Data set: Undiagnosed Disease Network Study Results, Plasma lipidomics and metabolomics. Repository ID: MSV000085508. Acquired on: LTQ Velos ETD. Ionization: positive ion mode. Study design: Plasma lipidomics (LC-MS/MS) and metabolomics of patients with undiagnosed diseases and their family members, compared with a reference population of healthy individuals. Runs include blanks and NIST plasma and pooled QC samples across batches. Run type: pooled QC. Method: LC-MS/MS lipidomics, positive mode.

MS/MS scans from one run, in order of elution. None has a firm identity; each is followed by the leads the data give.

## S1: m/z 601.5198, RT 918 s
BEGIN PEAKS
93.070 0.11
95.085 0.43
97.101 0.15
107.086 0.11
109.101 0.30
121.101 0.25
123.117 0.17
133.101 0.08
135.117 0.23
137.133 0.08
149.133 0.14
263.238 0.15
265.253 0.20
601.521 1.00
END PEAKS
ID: Ion C39H69O4+, likely [M+H-H2O]+ of C39H70O5; structure open.
Peak formulas, by exact mass: 601.521 C39H69O4+ (precursor) | 265.253 C18H33O+ | 263.238 C18H31O+ | 149.133 C11H17+ | 137.133 C10H17+ | 135.117 C10H15+ | 133.101 C10H13+ | 123.117 C9H15+ | 121.101 C9H13+ | 109.101 C8H13+ | 107.086 C8H11+ | 97.101 C7H13+ | 95.085 C7H11+ | 93.070 C7H9+

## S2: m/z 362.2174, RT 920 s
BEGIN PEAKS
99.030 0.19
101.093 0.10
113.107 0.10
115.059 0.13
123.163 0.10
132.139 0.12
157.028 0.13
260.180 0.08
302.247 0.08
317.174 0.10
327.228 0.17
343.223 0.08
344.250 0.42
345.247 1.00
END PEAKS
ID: Ion formula C17H32NO7+; adduct and structure open. This scan alone may not settle the call.

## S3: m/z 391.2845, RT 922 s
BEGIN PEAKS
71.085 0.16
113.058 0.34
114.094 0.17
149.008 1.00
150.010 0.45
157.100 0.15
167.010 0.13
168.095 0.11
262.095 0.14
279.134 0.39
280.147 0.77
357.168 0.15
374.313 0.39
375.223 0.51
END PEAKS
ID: Tentative composition C24H39O4+. Some main peaks are unassigned, so the spectrum may be mixed.

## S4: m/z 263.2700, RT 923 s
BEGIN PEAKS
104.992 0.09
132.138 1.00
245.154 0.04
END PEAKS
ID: Tentative composition C14H35N2O2+.
Peak formulas, by exact mass: 132.138 C7H18NO+

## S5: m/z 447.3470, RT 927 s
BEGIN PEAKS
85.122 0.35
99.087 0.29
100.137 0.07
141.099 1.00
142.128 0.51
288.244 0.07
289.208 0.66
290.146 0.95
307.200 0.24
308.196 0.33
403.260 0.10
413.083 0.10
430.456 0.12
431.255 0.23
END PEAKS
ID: Tentative composition C28H47O4+. This scan alone may not settle the call. Some main peaks are unassigned, so the spectrum may be mixed.

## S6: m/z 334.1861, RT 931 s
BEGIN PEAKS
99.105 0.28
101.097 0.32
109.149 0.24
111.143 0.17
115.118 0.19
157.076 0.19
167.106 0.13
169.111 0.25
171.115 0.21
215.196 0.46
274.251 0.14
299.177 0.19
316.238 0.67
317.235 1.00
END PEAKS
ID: Tentative composition C15H28NO7+. This scan alone may not settle the call.

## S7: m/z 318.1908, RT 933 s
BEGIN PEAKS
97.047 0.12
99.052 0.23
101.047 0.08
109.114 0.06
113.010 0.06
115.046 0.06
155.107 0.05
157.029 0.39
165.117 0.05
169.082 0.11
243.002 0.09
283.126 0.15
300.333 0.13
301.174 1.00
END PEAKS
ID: Ion formula C15H28NO6+; adduct and structure open. This scan alone may not settle the call. Some main peaks are unassigned, so the spectrum may be mixed.

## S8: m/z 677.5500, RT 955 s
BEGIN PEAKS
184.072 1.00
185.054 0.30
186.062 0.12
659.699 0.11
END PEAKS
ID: Likely inorganic or metal-containing ion. This scan alone may not settle the call.

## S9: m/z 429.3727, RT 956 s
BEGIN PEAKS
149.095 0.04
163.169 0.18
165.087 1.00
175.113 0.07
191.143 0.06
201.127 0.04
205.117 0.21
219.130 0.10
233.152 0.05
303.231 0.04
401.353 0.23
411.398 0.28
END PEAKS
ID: Tentative composition C29H49O2+. Some main peaks are unassigned, so the spectrum may be mixed.

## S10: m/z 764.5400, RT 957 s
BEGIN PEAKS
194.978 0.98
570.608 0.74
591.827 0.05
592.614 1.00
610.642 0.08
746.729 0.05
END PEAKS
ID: Tentative composition C40H79NO10P+. This scan alone may not settle the call. Some main peaks are unassigned, so the spectrum may be mixed.

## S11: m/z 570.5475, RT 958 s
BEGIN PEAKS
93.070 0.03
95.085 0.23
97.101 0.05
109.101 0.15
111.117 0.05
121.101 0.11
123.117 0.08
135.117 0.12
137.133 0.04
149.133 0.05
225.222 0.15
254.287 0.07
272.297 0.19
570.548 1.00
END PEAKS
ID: Fragments with one fitting formula: 149.133 C11H17+, 137.133 C10H17+, 135.117 C10H15+, 123.117 C9H15+, 121.101 C9H13+, 111.117 C8H15+, 109.101 C8H13+, 97.101 C7H13+, 95.085 C7H11+, 93.070 C7H9+.

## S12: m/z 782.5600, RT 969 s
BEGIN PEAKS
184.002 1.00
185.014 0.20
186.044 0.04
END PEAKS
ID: Tentative composition C44H79NO8P+. The selected precursor is its M+2 isotope peak.

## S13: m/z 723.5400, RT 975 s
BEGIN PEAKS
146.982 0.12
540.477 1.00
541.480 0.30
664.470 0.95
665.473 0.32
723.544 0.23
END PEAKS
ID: A weak lead: SM 34:2;O2, C39H77N2O6P, [M+Na]+.
Peak formulas, by exact mass: 723.544 C39H77N2NaO6P+ (precursor) | 664.470 C36H68NNaO6P+ (loss of C3H9N) | 146.982 C2H5NaO4P+

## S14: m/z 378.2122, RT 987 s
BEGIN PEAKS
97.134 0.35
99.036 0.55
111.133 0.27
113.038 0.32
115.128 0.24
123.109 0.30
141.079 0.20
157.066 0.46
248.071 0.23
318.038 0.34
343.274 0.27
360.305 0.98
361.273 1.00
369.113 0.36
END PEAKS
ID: Fragments with one fitting formula: 113.038 C9H5+.

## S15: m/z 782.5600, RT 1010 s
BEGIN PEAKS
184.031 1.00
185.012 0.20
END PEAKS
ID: A weak lead: PC 36:5, C44H78NO8P, [M+H]+. The selected precursor is its M+2 isotope peak.

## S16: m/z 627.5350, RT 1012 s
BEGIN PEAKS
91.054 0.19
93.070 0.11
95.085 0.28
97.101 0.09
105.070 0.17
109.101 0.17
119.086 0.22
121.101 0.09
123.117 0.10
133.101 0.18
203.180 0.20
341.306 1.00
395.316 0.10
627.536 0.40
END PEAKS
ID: Tentative composition C41H71O4+.
Peak formulas, by exact mass: 627.536 C41H71O4+ (precursor) | 395.316 C24H43O4+ | 341.306 C21H41O3+ | 203.180 C15H23+ | 133.101 C10H13+ | 123.117 C9H15+ | 121.101 C9H13+ | 119.086 C9H11+ | 109.101 C8H13+ | 105.070 C8H9+ | 97.101 C7H13+ | 95.085 C7H11+ | 93.070 C7H9+ | 91.054 C7H7+

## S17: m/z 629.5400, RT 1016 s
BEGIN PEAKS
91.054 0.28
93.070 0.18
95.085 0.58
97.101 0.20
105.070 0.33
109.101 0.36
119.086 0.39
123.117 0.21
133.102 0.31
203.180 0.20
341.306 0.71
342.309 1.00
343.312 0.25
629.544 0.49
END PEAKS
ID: Tentative composition C41H71O4+. The selected precursor is its M+2 isotope peak.

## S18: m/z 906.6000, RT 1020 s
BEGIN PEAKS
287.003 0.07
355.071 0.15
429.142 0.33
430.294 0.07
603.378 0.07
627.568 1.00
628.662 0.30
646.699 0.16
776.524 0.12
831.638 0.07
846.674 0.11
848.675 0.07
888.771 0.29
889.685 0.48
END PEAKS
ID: Tentative composition C47H87NO13P+. The selected precursor is its M+2 isotope peak.

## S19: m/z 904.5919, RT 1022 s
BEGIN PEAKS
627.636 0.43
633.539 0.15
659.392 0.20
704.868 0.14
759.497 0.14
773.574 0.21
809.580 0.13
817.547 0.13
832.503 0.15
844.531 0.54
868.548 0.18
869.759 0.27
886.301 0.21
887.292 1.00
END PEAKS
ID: Tentative composition C47H87NO13P+.

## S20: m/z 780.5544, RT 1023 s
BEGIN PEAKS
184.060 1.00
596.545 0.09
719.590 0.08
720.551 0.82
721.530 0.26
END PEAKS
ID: Probably PC 36:5, C44H78NO8P, as [M+H]+.

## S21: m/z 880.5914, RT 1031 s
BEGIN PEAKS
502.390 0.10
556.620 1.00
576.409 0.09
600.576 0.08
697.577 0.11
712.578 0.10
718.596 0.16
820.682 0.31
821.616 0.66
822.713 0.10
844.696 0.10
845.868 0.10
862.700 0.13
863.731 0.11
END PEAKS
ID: Tentative composition C45H87NO13P+. This scan alone may not settle the call.

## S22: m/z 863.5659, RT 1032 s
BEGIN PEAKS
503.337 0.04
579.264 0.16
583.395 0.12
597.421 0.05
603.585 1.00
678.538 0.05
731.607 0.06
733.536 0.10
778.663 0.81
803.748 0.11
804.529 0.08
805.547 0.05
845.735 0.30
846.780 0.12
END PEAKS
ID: Tentative composition C45H84O13P+. This scan alone may not settle the call.

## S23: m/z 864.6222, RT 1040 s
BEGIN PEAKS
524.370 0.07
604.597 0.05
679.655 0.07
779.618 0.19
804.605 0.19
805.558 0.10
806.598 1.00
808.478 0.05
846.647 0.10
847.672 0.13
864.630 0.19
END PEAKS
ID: Tentative composition C46H90NO11S+. This scan alone may not settle the call.
Peak formulas, by exact mass: 864.630 C46H90NO11S+ (precursor) | 804.605 C44H86NO9S+ (loss of C2H4O2)

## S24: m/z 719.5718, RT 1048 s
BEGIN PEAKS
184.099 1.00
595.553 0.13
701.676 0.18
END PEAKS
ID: Tentative composition C39H80N2O7P+. This scan alone may not settle the call.

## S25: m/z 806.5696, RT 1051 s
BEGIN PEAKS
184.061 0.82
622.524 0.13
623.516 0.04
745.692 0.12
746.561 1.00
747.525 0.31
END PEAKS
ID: A weak lead: PC 38:6, C46H80NO8P, [M+H]+.
Peak formulas, by exact mass: 623.516 C38H72O4P+ | 184.061 C8H10NO4+

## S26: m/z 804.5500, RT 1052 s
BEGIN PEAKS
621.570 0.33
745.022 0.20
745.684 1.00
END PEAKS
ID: Ion formula C44H80NNaO8P+; adduct and structure open. This scan alone may not settle the call. Some main peaks are unassigned, so the spectrum may be mixed.

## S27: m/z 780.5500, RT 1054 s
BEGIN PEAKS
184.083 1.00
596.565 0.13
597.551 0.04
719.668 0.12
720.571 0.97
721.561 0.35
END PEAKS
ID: Tentative composition C44H79NO8P+. This scan alone may not settle the call.

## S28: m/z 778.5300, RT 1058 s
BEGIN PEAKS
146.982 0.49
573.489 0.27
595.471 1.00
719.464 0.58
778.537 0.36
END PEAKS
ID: Tentative composition C42H78NNaO8P+.
Peak formulas, by exact mass: 778.537 C42H78NNaO8P+ (precursor) | 719.464 C39H69NaO8P+ (loss of C3H9N) | 146.982 C2H5NaO4P+

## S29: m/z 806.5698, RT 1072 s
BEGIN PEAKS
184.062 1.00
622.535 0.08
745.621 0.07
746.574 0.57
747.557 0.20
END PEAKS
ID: Tentative composition C46H81NO8P+. This scan alone may not settle the call.
